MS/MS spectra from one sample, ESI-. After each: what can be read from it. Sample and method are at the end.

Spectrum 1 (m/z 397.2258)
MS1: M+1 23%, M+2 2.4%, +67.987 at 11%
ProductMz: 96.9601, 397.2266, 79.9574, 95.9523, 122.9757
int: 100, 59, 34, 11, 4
ion: HO4S-, C18H37O7S- precursor, -, -, C2H3O4S-
[M-H]- of C18H38O7S; a weak lead is 2-[2-(2-dodecoxyethoxy)ethoxy]ethyl hydrogen sulfate, CCCCCCCCCCCCOCCOCCOCCOS(=O)(=O)O or something close to it. Class: Organic sulfuric acids and derivatives. tR 10.4 min. CE 60.
Ranked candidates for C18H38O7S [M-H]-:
2-[2-(2-dodecoxyethoxy)ethoxy]ethyl hydrogen sulfate, CCCCCCCCCCCCOCCOCCOCCOS(=O)(=O)O 58%
something else 42%

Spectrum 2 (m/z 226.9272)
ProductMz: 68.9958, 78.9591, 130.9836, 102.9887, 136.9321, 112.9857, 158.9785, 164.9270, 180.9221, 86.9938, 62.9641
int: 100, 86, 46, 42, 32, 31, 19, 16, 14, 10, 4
Likely inorganic or metal-containing ion. The spectrum may be mixed. tR 10.8 min. CE 60.

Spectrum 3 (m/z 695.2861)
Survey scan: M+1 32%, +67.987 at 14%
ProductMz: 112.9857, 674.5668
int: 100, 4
Candidate ion formulas, none certain: C37H42F3N4O4S- (score 0.16, explains 72%). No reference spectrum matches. tR 10.3 min. CE 60.

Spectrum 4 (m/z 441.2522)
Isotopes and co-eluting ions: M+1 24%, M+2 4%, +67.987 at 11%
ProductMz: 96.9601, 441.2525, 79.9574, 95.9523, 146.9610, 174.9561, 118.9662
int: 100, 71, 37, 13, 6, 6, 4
ion: HO4S-, C20H41O8S- precursor, -, -, -, CH3O8S-, -
[M-H]- of C20H42O8S; a weak lead is CCCCCCCCCCCCOCCOCCOCCOCCOS(=O)(=O)O or something close to it. Class: Organic sulfuric acids and derivatives. tR 10.5 min. CE 60.
Ranked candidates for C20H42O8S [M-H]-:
CCCCCCCCCCCCOCCOCCOCCOCCOS(=O)(=O)O 57%
something else 43%

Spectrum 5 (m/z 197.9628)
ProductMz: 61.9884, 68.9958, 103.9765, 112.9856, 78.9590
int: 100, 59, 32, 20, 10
Likely salt cluster ion: C2NO5F3Na-. tR 8.4 min. CE 60.

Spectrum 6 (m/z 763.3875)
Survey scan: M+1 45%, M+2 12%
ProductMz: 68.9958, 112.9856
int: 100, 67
ion: CH2NaO2-, C2H2NaO4-
The ion is C38H60NaO14-. Another ion of the same compound would help confirm this. tR 8.4 min. CE 60.

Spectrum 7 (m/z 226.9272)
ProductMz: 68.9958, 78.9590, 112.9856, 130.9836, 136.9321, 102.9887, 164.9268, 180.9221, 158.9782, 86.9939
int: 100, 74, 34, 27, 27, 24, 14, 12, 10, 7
Likely inorganic or metal-containing ion. The spectrum may be mixed. tR 9.3 min. CE 60.

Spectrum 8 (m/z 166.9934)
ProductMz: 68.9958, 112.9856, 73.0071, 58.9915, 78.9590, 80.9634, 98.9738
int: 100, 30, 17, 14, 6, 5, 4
ion: CF3-, -, -, -, -, -, -
[M-H]- of C3H2F6O, probably Hexafluoro-2-propanol, OC(C(F)(F)F)C(F)(F)F. tR 10.7 min. CE 60.
Ranked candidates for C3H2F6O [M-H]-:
Hexafluoro-2-propanol, OC(C(F)(F)F)C(F)(F)F 72%
something else 28%

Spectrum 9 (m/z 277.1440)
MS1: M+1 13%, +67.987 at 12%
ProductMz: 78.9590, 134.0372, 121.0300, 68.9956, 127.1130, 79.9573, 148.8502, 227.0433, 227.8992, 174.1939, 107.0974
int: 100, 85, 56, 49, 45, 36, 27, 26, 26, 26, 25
The ion is C16H21O4-. Much of the strong signal is not assigned to this ion. tR 9.5 min. CE 60.

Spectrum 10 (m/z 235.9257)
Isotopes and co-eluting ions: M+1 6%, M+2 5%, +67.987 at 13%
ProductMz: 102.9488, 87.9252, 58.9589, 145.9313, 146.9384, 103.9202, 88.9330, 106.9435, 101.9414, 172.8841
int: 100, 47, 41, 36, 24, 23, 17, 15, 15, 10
Likely inorganic or metal-containing ion. tR 9.3 min. CE 60.

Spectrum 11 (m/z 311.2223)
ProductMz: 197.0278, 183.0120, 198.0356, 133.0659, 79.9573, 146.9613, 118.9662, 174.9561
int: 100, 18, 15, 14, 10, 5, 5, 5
Ion formula probably C18H31O4-. Much of the strong signal is not assigned to this ion. The spectrum may be mixed. tR 10.0 min. CE 60.

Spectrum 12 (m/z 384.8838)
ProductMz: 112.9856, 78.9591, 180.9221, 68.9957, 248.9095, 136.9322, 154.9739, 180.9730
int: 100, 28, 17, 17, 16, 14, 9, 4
Likely inorganic or metal-containing ion. The spectrum may be mixed. tR 10.8 min. CE 60.

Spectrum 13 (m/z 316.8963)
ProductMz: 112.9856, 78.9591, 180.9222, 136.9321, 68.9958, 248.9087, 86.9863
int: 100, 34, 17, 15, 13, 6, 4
Likely inorganic or metal-containing ion. The spectrum may be mixed. tR 9.6 min. CE 60.

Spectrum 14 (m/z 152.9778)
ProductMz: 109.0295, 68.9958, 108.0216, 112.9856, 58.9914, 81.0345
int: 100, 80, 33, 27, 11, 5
No formula scored well. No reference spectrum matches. tR 9.1 min. CE 60.

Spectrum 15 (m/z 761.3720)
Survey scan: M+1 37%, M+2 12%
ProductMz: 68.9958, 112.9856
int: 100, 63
ion: CH2NaO2-, C2H2NaO4-
Ion formula probably C38H58NaO14-. Another ion of the same compound would help confirm this. tR 9.1 min. CE 60.

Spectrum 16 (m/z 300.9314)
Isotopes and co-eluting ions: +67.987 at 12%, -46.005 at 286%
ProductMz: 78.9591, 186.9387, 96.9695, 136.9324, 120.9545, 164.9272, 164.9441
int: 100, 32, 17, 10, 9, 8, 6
Likely inorganic or metal-containing ion. tR 9.9 min. CE 60.

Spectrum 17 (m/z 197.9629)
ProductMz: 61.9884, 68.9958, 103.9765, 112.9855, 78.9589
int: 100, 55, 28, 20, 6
Likely salt cluster ion: C2NO5F3Na-. tR 9.3 min. CE 60.

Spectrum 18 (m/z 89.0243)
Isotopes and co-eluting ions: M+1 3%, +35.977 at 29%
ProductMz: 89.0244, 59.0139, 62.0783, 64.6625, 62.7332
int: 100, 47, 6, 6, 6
ion: C3H5O3- precursor, C2H3O2-, -, -, -
Ion C3H5O3-, likely [M-H]- of C3H6O3; structure open. A better scan would help confirm this. tR 8.2 min. CE 60.
Ranked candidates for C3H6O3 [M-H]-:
Dihydroxyacetone, O=C(CO)CO 31%
2-methyloxirane-2,3-diol, CC1(O)OC1O 8%
3-hydroxypropionic acid, O=C(O)CCO 7%
something else 54%

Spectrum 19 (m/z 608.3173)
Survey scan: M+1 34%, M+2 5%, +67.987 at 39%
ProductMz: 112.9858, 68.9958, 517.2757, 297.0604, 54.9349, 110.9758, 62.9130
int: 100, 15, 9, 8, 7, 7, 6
ion: C2H2NaO4-, CH2NaO2-, -, -, -, -, -
Ion formula probably C26H52NNaO11P-. Another ion of the same compound would help confirm this. tR 10.6 min. CE 60.

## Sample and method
MS platform: Thermo Q Exactive Orbitrap
Preparation in this study: Freeze-dried leaf powder extracted with cold 80% ethanol, sonicated, dried and reconstituted in 50% methanol; UHPLC BEH C18 with water/methanol 0.1% formic acid gradient, Q Exactive Orbitrap, positive and negative modes.
Study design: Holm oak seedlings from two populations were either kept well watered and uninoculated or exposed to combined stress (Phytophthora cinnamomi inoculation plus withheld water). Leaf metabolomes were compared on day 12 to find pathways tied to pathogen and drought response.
Sample metadata: run type: pooled QC; method: negative mode; chromatography: Reversed phase; ACQUITY UPLC BEH C18 (100 x 2.1mm,1.7um); material: Plant
Study: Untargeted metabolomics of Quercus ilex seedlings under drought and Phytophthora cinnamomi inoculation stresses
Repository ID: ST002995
